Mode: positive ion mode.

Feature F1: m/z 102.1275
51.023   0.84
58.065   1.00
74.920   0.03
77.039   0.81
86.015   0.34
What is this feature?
C6H16N+; most likely C6H15N as [M+H]+. No structure assigned. RT 4.2 min.

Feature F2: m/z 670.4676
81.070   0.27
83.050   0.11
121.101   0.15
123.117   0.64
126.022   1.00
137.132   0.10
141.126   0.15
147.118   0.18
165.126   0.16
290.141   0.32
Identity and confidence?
Tentative formulas, best first: C37H68NO7S+ (score 0.16, explains 90%). Low-mass fragments fit 147.118 C11H15+, 123.117 C9H15+, 81.070 C6H9+. RT 4.3 min.

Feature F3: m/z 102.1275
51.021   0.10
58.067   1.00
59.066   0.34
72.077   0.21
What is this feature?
The ion is C6H16N+. Much of the strong signal is not assigned to this ion. RT 4.3 min.

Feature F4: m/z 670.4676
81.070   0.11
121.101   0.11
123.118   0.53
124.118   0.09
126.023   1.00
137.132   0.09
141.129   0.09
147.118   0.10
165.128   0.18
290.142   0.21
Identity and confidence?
Tentative formulas, best first: C37H68NO7S+ (score 0.20, explains 77%). Low-mass fragments fit 141.129 C9H17O+, 137.132 C10H17+, 123.118 C9H15+, 121.101 C9H13+, 81.070 C6H9+. RT 4.3 min.

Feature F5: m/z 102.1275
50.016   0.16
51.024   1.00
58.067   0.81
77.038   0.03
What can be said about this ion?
The ion is C6H16N+. RT 4.3 min.

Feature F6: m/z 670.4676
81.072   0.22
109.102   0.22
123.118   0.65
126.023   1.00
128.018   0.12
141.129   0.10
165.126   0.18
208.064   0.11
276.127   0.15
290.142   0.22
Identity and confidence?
Low-mass fragments fit 141.129 C9H17O+, 123.118 C9H15+, 109.102 C8H13+. RT 4.3 min.

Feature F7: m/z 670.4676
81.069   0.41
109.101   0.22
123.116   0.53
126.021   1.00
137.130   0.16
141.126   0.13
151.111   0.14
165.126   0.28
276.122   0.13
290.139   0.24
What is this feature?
Low-mass fragments fit 109.101 C8H13+. RT 4.4 min.

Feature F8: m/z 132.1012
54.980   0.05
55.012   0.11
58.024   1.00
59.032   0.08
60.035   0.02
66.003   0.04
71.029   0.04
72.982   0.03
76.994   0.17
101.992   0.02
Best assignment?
Best ion formula, uncertain: C6H14NO2+. Much of the strong signal is not assigned to this ion. RT 4.4 min.

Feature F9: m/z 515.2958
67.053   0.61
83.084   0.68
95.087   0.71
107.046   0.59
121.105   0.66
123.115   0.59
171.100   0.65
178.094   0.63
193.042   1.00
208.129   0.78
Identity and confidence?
No confident match or formula. RT 4.4 min.

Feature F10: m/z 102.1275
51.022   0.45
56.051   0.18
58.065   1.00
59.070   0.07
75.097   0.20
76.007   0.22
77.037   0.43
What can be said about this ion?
The ion is C6H16N+. This scan alone may not settle the call. RT 4.4 min.

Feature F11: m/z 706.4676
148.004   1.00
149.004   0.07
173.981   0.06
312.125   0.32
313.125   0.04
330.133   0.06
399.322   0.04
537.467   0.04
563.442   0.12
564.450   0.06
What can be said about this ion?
Tentative formulas, best first: C38H69NNaO7S+ (score 0.27, explains 97%). RT 4.4 min.

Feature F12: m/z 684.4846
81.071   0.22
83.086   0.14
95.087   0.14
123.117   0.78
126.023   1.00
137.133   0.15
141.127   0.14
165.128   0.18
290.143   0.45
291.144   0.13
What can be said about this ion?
Low-mass fragments fit 165.128 C11H17O+, 137.133 C10H17+, 123.117 C9H15+, 95.087 C7H11+, 83.086 C6H11+, 81.071 C6H9+. RT 4.5 min.

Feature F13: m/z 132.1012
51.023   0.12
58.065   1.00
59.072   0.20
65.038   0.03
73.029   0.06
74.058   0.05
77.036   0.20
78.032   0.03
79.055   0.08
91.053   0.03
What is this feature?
C6H14NO2+; most likely C6H13NO2 as [M+H]+. No structure assigned. Estimated probability 0.73. RT 4.5 min.
Peaks: 51.023 C4H3+ loss of C2H11NO2; 58.065 C3H8N+ loss of C3H6O2; 73.029 C3H5O2+ loss of C3H9N; 79.055 C6H7+ loss of 2 H2O + NH3
Candidates, with the chance of each: Alanine betaine, CC(C(=O)[O-])[N+](C)(C)C as [M+H]+, p=0.33; (2-methoxy-2-oxoethyl)-trimethylazanium, COC(=O)C[N+](C)(C)C as [M]+, p=0.07; Beta-alanine betaine, C[N+](C)(C)CCC(=O)[O-] as [M+H]+, p=0.04; (3-hydroxy-2-oxopropyl)-trimethylazanium, C[N+](C)(C)CC(=O)CO as [M]+, p=0.04; other, p=0.52

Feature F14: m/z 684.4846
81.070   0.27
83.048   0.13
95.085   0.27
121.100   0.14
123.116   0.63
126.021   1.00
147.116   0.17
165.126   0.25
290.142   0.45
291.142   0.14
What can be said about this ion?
Low-mass fragments fit 81.070 C6H9+. RT 4.5 min.

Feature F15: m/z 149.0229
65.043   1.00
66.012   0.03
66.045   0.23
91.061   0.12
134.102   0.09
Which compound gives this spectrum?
The ion is C8H5O3+. This scan alone may not settle the call. Much of the strong signal is not assigned to this ion. RT 4.5 min.

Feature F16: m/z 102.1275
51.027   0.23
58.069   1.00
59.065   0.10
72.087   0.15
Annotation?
The ion is C6H16N+. This scan alone may not settle the call. Much of the strong signal is not assigned to this ion. RT 4.5 min.

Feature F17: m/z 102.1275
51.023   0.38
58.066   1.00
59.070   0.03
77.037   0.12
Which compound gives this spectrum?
[M+H]+ of C6H15N, probably Triethylamine, CCN(CC)CC. Likely class: Organonitrogen compounds. Estimated probability 0.76. RT 4.6 min.
Peaks: 58.066 C3H8N+ loss of C3H8
Candidates for C6H15N [M+H]+, with the chance of each: Triethylamine, CCN(CC)CC, p=0.76; other, p=0.24

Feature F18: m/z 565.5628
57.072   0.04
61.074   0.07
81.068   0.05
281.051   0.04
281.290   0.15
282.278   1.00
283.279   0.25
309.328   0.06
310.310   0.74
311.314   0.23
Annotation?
Tentatively N-[2-(hexadecanoylamino)ethyl]octadecanamide, CCCCCCCCCCCCCCCCCC(=O)NCCNC(=O)CCCCCCCCCCCCCCC or a related isomer (C36H72N2O2, [M+H]+). Estimated probability 0.69. RT 4.7 min.
Peaks: 282.278 C18H36NO+; 309.328 C20H41N2+; 310.310 C20H40NO+
Candidates for C36H72N2O2 [M+H]+, with the chance of each: N-[2-(hexadecanoylamino)ethyl]octadecanamide, CCCCCCCCCCCCCCCCCC(=O)NCCNC(=O)CCCCCCCCCCCCCCC, p=0.69; other, p=0.31

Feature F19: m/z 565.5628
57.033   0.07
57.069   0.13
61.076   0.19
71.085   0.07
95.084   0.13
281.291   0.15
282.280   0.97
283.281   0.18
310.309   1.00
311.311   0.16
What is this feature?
Tentatively N-[2-(hexadecanoylamino)ethyl]octadecanamide, CCCCCCCCCCCCCCCCCC(=O)NCCNC(=O)CCCCCCCCCCCCCCC or a related isomer (C36H72N2O2, [M+H]+). This scan alone may not settle the call. Estimated probability 0.69. RT 4.7 min.
Peaks: 57.033 C3H5O+; 57.069 C4H9+; 61.076 C2H9N2+; 71.085 C5H11+; 282.280 C18H36NO+; 310.309 C20H40NO+
Candidates for C36H72N2O2 [M+H]+, with the chance of each: N-[2-(hexadecanoylamino)ethyl]octadecanamide, CCCCCCCCCCCCCCCCCC(=O)NCCNC(=O)CCCCCCCCCCCCCCC, p=0.69; other, p=0.31

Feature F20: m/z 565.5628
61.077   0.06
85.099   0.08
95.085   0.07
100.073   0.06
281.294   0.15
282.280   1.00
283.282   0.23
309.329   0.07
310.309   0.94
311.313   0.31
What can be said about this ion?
Tentatively N-[2-(hexadecanoylamino)ethyl]octadecanamide, CCCCCCCCCCCCCCCCCC(=O)NCCNC(=O)CCCCCCCCCCCCCCC or a related isomer (C36H72N2O2, [M+H]+). Estimated probability 0.68. RT 4.8 min.
Peaks: 61.077 C2H9N2+; 95.085 C7H11+; 281.294 C18H37N2+; 282.280 C18H36NO+; 309.329 C20H41N2+; 310.309 C20H40NO+
Candidates for C36H72N2O2 [M+H]+, with the chance of each: N-[2-(hexadecanoylamino)ethyl]octadecanamide, CCCCCCCCCCCCCCCCCC(=O)NCCNC(=O)CCCCCCCCCCCCCCC, p=0.68; other, p=0.32

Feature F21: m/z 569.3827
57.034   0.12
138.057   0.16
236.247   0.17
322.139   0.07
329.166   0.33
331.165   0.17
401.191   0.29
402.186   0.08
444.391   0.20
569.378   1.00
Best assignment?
The ion is C30H58NaO6S+. Another ion of the same compound would help confirm this. RT 4.8 min.

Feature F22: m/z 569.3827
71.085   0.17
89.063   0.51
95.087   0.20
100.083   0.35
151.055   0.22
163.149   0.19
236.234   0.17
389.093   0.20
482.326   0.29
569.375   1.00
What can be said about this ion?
Low-mass fragments fit 163.149 C12H19+, 95.087 C7H11+, 71.085 C5H11+. RT 4.8 min.

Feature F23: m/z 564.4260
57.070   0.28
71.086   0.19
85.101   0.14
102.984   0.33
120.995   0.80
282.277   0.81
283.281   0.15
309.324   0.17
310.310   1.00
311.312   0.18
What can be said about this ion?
The ion is C30H62NO6S+. This scan alone may not settle the call. Estimated probability 0.95. RT 4.9 min.
Peaks: 57.070 C4H9+; 71.086 C5H11+; 85.101 C6H13+; 102.984 C3H3O2S+; 120.995 C3H5O3S+; 282.277 C18H36NO+; 310.310 C20H40NO+

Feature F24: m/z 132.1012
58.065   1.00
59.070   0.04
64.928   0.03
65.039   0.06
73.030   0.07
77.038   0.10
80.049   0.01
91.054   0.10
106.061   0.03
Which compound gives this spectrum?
C6H14NO2+; most likely C6H13NO2 as [M+H]+. No structure assigned. This scan alone may not settle the call. Estimated probability 0.79. RT 4.9 min.
Peaks: 58.065 C3H8N+ loss of C3H6O2; 65.039 C5H5+ loss of CH9NO2

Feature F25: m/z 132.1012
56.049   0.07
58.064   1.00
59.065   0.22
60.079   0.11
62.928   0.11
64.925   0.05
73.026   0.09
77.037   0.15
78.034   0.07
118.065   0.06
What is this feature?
C6H14NO2+; most likely C6H13NO2 as [M+H]+. No structure assigned. Estimated probability 0.82. RT 4.9 min.
Peaks: 56.049 C3H6N+ loss of C3H8O2; 58.064 C3H8N+ loss of C3H6O2; 60.079 C3H10N+ loss of C3H4O2

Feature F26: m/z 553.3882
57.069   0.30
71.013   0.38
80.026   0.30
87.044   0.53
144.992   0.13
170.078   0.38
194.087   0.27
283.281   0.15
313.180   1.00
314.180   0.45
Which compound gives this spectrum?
Best ion formula, uncertain: C30H58NaO5S+. This scan alone may not settle the call. Estimated probability 0.69. RT 4.9 min.
Peaks: 57.069 C4H9+; 71.013 C3H3O2+; 87.044 C4H7O2+; 144.992 C3H6NaO3S+
Candidates for C30H58O5S [M+Na]+, with the chance of each: Didodecyl 3,3'-sulphinylbispropionate, CCCCCCCCCCCCOC(=O)CC[S+]([O-])CCC(=O)OCCCCCCCCCCCC, p=0.24; other, p=0.76

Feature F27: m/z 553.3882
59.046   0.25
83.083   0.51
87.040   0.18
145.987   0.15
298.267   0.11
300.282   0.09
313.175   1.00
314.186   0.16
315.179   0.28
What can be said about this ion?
Best ion formula, uncertain: C30H58NaO5S+. This scan alone may not settle the call. Much of the strong signal is not assigned to this ion. RT 4.9 min.

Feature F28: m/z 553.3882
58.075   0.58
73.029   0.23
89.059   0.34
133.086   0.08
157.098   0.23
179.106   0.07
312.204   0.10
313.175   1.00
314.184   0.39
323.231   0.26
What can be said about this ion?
Best ion formula, uncertain: C30H58NaO5S+. This scan alone may not settle the call. Much of the strong signal is not assigned to this ion. RT 5.0 min.

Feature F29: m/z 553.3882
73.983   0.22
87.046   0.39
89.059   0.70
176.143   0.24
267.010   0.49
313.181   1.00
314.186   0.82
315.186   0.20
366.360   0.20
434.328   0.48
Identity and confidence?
Best ion formula, uncertain: C30H58NaO5S+. This scan alone may not settle the call. Estimated probability 0.69. RT 5.0 min.
Candidates for C30H58O5S [M+Na]+, with the chance of each: Didodecyl 3,3'-sulphinylbispropionate, CCCCCCCCCCCCOC(=O)CC[S+]([O-])CCC(=O)OCCCCCCCCCCCC, p=0.24; other, p=0.76

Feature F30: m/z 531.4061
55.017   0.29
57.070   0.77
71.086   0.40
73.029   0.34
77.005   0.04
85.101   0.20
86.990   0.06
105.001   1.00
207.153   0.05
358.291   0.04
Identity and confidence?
[M+H]+ of C30H58O5S; probably CCCCCCCCCCCCOC(=O)CCSCCC(=O)OCCCCCCC(O)CCCCC or a near isomer. Estimated probability 0.84. RT 5.0 min.
Peaks: 55.017 C3H3O+; 57.070 C4H9+; 71.086 C5H11+; 73.029 C3H5O2+; 77.005 C2H5OS+; 85.101 C6H13+; 86.990 C3H3OS+; 105.001 C3H5O2S+
Candidates for C30H58O5S [M+H]+, with the chance of each: Didodecyl 3,3'-sulphinylbispropionate, CCCCCCCCCCCCOC(=O)CC[S+]([O-])CCC(=O)OCCCCCCCCCCCC, p=0.30; CCCCCCCCCCCCOC(=O)CCSCCC(=O)OCCCCCCC(O)CCCCC, p=0.05; CCCCCCCCCCCCOC(=O)CCSCC(O)C(=O)OCCCCCCCCCCCC, p=0.04; CC(C)CCCCCCCCCOC(=O)CC[S+]([O-])CCC(=O)OCCCCCCCCCC(C)C (in silico), p=0.03; CCCCCCCCCCCCOC(=O)CCSCCC(=O)OCCCCCCCCCCCCO (in silico), p=0.03; other, p=0.55

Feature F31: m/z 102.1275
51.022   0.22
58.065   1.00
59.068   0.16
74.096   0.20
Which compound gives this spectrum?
[M+H]+ of C6H15N, probably Triethylamine, CCN(CC)CC. Likely class: Organonitrogen compounds. Estimated probability 0.76. RT 5.0 min.
Peaks: 58.065 C3H8N+ loss of C3H8; 74.096 C4H12N+ loss of C2H4
Candidates for C6H15N [M+H]+, with the chance of each: Triethylamine, CCN(CC)CC, p=0.76; other, p=0.24

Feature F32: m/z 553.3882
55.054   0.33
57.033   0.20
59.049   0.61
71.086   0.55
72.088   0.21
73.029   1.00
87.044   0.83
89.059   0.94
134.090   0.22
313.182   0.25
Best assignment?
Best ion formula, uncertain: C30H58NaO5S+. This scan alone may not settle the call. Estimated probability 0.69. RT 5.0 min.
Peaks: 55.054 C4H7+; 57.033 C3H5O+; 59.049 C3H7O+; 71.086 C5H11+; 73.029 C3H5O2+; 87.044 C4H7O2+
Candidates for C30H58O5S [M+Na]+, with the chance of each: Didodecyl 3,3'-sulphinylbispropionate, CCCCCCCCCCCCOC(=O)CC[S+]([O-])CCC(=O)OCCCCCCCCCCCC, p=0.24; other, p=0.76

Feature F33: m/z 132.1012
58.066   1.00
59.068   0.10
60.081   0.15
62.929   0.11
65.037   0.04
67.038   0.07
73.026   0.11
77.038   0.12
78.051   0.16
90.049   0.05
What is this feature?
The ion is C6H14NO2+. This scan alone may not settle the call. Estimated probability 0.98. RT 5.0 min.
Peaks: 58.066 C3H8N+ loss of C3H6O2; 60.081 C3H10N+ loss of C3H4O2
Candidates, with the chance of each: Beta-alanine betaine, C[N+](C)(C)CCC(=O)[O-] as [M]+, p=0.23; Alanine betaine, CC(C(=O)[O-])[N+](C)(C)C as [M+H]+, p=0.06; (3-hydroxy-2-oxopropyl)-trimethylazanium, C[N+](C)(C)CC(=O)CO as [M]+, p=0.05; (2-methoxy-2-oxoethyl)-trimethylazanium, COC(=O)C[N+](C)(C)C as [M]+, p=0.04; other, p=0.62

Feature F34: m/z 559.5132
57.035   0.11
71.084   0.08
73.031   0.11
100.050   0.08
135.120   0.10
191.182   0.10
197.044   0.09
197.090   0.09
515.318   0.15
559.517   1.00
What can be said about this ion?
Low-mass fragments fit 71.084 C5H11+. RT 5.0 min.

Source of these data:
Species named by the depositors: Marine sponges, algae and tunicates
Preparation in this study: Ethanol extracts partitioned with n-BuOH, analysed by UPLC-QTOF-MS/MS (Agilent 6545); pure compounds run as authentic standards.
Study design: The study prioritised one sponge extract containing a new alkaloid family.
Extract: n-BuOH partition of EtOH extract
Material: marine sponge n-BuOH extract
Method: UPLC-QTOF MS/MS, Agilent 6545
Project: Marine Specimens Lab
